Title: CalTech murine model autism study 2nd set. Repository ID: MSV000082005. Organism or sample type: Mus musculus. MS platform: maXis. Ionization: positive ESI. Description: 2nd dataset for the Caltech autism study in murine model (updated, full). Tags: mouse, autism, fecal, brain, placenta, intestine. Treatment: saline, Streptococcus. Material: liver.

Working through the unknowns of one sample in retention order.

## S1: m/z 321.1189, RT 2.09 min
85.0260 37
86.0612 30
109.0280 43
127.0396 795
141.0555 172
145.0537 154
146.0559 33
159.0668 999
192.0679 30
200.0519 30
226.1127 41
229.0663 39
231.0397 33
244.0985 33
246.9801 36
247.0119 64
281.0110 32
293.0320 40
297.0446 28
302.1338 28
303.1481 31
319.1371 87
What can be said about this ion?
Tentative composition C13H21O9+. This scan alone may not settle the call.

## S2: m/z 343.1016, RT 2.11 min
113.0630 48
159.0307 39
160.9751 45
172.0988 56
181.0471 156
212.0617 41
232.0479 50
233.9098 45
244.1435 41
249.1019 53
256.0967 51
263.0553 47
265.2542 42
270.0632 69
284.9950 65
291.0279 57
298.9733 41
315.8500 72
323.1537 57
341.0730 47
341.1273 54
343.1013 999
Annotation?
Tentative composition C13H20NaO9+. Another ion of the same compound would help confirm this.

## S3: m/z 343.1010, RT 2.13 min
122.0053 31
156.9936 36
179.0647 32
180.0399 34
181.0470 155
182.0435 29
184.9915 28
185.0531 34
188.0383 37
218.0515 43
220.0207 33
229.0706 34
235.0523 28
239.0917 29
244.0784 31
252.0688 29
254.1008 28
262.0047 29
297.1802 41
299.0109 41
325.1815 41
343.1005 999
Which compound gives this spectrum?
Tentative composition C13H20NaO9+. Another ion of the same compound would help confirm this.

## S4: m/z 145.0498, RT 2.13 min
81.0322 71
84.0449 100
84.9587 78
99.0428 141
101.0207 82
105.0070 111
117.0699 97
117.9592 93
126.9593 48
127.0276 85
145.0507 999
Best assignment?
Ion formula C6H9O4+; adduct and structure open.

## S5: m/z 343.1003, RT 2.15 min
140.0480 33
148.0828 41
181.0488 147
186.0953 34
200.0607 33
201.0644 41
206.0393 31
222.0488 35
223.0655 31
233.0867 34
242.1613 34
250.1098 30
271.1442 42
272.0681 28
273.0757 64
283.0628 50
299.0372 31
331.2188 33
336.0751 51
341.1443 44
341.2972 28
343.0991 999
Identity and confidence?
Tentative composition C13H20NaO9+. Another ion of the same compound would help confirm this.

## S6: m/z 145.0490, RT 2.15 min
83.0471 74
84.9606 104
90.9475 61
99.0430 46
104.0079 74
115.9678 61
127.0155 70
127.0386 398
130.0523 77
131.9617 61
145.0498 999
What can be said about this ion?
Ion formula C6H9O4+; adduct and structure open.

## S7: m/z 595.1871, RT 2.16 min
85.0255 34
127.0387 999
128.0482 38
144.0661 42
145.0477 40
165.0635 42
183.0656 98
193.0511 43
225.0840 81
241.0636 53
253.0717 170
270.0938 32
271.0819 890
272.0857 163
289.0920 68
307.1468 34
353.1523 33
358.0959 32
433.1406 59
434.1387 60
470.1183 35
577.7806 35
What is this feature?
Tentative composition C24H35O17+. This scan alone may not settle the call. Estimated probability 0.73.
Assigned peaks: 289.0920: C12H17O8+ | 271.0819: C12H15O7+ | 253.0717: C12H13O6+ | 193.0511: C10H9O4+ | 183.0656: C9H11O4+ | 127.0387: C6H7O3+

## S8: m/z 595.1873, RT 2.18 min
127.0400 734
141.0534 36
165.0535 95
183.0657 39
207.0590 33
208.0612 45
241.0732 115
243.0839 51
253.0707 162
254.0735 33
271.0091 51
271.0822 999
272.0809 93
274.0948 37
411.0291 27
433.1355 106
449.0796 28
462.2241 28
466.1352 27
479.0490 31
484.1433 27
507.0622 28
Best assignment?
Tentative composition C24H35O17+. This scan alone may not settle the call. Estimated probability 0.73.
Assigned peaks: 433.1355: C18H25O12+ | 271.0822: C12H15O7+ | 271.0091: C10H7O9+ | 253.0707: C12H13O6+ | 127.0400: C6H7O3+

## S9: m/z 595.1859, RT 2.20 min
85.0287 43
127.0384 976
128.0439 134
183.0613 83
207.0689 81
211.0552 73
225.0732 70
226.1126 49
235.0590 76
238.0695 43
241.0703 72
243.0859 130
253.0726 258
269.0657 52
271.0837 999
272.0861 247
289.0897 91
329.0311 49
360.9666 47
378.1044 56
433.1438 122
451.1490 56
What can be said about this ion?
Tentative composition C24H35O17+. This scan alone may not settle the call. Estimated probability 0.68.
Assigned peaks: 451.1490: C18H27O13+ | 271.0837: C12H15O7+ | 269.0657: C12H13O7+ | 253.0726: C12H13O6+ | 243.0859: C11H15O6+ | 241.0703: C11H13O6+ | 235.0590: C12H11O5+ | 127.0384: C6H7O3+ | 85.0287: C4H5O2+

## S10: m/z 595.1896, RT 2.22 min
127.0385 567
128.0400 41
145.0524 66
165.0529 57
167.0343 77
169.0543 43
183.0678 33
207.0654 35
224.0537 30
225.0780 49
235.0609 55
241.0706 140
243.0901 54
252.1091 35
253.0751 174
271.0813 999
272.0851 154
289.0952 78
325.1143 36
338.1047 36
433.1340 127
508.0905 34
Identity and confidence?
Tentative composition C24H35O17+. This scan alone may not settle the call. Estimated probability 0.70.
Assigned peaks: 433.1340: C18H25O12+ | 271.0813: C12H15O7+ | 241.0706: C11H13O6+ | 235.0609: C12H11O5+ | 167.0343: C8H7O4+ | 127.0385: C6H7O3+

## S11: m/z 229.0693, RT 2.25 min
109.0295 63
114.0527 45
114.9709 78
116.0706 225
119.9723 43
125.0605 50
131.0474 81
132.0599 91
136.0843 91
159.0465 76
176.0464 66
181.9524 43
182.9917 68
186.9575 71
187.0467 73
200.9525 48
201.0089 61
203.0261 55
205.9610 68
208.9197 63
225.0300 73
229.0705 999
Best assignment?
Formula: undetermined. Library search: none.

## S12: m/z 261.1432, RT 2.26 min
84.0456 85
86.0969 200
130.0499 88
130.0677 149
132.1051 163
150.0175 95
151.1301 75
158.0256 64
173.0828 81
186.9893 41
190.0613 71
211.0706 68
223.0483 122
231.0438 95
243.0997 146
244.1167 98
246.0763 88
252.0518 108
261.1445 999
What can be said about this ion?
Tentatively gamma-Glutamylleucine, CC(C)CC(NC(=O)CCC(N)C(=O)O)C(=O)O or a related isomer (C11H20N2O5, [M+H]+).

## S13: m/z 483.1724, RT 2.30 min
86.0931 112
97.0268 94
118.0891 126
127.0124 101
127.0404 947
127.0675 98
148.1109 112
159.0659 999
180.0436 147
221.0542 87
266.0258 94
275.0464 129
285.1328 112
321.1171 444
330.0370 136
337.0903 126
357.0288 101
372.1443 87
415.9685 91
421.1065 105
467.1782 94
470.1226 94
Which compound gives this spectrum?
C19H31O14+; most likely C19H30O14 as [M+H]+. No structure assigned. This scan alone may not settle the call. Estimated probability 0.80.
Assigned peaks: 357.0288: C10H13O14+ | 337.0903: C16H17O8+ | 321.1171: C13H21O9+ | 285.1328: C14H21O6+ | 159.0659: C7H11O4+ | 127.0404: C6H7O3+

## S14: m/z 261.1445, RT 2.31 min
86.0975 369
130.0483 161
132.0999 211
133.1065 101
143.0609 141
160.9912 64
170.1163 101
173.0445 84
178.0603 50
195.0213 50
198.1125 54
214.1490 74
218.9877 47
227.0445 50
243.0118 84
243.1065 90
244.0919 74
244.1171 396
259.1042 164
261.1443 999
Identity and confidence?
Tentatively gamma-Glutamylleucine, CC(C)CC(NC(=O)CCC(N)C(=O)O)C(=O)O or a related isomer (C11H20N2O5, [M+H]+).

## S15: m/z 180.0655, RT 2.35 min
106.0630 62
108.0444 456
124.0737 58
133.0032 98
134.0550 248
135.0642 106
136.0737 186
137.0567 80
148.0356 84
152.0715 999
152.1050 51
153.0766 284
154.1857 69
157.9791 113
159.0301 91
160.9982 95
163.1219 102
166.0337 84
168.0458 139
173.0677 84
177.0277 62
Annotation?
Losses from the precursor: CO to 152.0715. Fragments with one fitting formula: 152.0715 C8H10NO2+. Tentative formulas, best first: C9H10NO3+ 0.31. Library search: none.

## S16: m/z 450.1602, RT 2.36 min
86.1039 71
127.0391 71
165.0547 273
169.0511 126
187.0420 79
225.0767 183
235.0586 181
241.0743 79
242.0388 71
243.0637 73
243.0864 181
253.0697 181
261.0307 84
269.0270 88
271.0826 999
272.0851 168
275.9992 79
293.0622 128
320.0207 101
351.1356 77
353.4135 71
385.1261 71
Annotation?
C18H28NO12+; most likely C18H24O12 as [M+NH4]+. No structure assigned. This scan alone may not settle the call. Estimated probability 0.77.
Assigned peaks: 275.9992: C8H6NO10+ | 271.0826: C12H15O7+ | 253.0697: C12H13O6+ | 243.0864: C11H15O6+ | 243.0637: C14H11O4+ | 225.0767: C11H13O5+ | 169.0511: C8H9O4+ | 165.0547: C9H9O3+ | 127.0391: C6H7O3+

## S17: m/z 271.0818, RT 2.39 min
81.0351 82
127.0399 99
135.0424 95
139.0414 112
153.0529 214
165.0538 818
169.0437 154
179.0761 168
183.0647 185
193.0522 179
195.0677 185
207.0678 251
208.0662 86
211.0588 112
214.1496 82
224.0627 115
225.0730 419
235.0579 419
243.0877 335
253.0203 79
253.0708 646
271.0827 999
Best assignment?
Ion formula C12H15O7+; adduct and structure open. This scan alone may not settle the call.

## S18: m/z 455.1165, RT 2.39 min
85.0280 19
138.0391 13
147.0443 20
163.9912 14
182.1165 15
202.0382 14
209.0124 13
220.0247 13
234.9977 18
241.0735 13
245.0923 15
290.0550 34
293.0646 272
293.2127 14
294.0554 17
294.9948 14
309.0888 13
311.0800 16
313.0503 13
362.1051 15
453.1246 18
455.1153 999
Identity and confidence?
Tentative composition C18H24NaO12+. Estimated probability 0.63.
Assigned peaks: 455.1153: precursor | 294.9948: C8H7O12+ | 293.0646: C12H14NaO7+ | 147.0443: C9H7O2+ | 85.0280: C4H5O2+
Structure candidates for C18H24O12 [M+Na]+, most likely first: 29% Griselinoside, COC(=O)C1=COC(OC2OC(CO)C(O)C(O)C2O)C2C(C(=O)OC)CC(=O)C12 | 4% COC(=O)C1=COC(OC2OC(CO)C(O)C(O)C2O)C2CCC(=O)C12C(=O)OC | 67% not listed

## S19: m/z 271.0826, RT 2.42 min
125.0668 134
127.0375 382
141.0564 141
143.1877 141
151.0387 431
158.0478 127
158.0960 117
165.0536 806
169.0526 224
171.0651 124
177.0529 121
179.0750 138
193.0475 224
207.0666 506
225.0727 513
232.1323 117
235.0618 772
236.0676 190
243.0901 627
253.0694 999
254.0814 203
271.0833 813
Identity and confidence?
Tentative composition C12H15O7+.

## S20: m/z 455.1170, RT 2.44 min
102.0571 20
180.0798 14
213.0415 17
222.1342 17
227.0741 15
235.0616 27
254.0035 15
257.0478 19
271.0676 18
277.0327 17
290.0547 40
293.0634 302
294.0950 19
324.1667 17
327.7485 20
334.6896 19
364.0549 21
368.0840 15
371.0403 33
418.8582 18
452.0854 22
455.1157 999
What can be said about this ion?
Tentative composition C18H24NaO12+. This scan alone may not settle the call. Estimated probability 0.75.
Assigned peaks: 293.0634: C12H14NaO7+ | 277.0327: C11H10NaO7+ | 271.0676: C8H15O10+ | 235.0616: C12H11O5+
Structure candidates for C18H24O12 [M+Na]+, most likely first: 14% Griselinoside, COC(=O)C1=COC(OC2OC(CO)C(O)C(O)C2O)C2C(C(=O)OC)CC(=O)C12 | 3% Asperulosidic acid, CC(=O)OCC1=CC(O)C2C(C(=O)O)=COC(OC3OC(CO)C(O)C(O)C3O)C12 | 83% not listed

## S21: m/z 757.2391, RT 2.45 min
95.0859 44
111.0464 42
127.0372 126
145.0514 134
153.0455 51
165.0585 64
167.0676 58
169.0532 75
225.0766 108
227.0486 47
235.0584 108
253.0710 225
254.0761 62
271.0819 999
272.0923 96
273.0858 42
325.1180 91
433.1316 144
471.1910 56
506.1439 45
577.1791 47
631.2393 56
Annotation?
Tentative composition C28H46NaO22+. Estimated probability 0.58.
Assigned peaks: 577.1791: C22H34NaO16+ | 433.1316: C16H26NaO12+ | 271.0819: C12H15O7+ | 253.0710: C12H13O6+ | 235.0584: C10H12NaO5+ | 225.0766: C11H13O5+ | 167.0676: C7H12NaO3+ | 127.0372: C4H8NaO3+ | 95.0859: C7H11+

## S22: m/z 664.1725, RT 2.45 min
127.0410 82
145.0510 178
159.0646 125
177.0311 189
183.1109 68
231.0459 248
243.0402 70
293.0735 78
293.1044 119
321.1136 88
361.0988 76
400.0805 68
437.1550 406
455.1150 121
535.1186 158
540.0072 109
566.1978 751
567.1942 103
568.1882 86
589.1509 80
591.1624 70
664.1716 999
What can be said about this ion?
Losses from the precursor: H3PO4 to 566.1978. Formula: undetermined. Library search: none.
